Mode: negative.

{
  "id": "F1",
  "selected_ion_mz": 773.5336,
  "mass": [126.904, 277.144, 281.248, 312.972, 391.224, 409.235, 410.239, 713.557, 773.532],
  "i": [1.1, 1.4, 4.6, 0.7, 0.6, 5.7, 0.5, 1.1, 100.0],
  "label": ["", "C16H21O4-", "C18H33O2-", "", "C19H36O6P-", "C19H38O7P-", "", "", "C42H78O10P- (precursor)"]
}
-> Ion formula probably C42H78O10P-. Collision energy 10.

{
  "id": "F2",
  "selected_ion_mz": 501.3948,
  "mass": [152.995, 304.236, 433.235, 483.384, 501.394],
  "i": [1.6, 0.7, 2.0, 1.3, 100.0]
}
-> Ion formula probably C32H53O4-. This scan alone may not settle the call. Collision energy 20.

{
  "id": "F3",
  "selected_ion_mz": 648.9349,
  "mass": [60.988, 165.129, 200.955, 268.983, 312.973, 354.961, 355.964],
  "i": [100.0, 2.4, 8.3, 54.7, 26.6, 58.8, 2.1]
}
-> Likely inorganic or metal-containing ion. Estimated probability 0.80. Collision energy 25.

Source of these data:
Source given for the study: Homo sapiens
Title: Recurrent unidentified spectra of human plasma (consensus spectra)
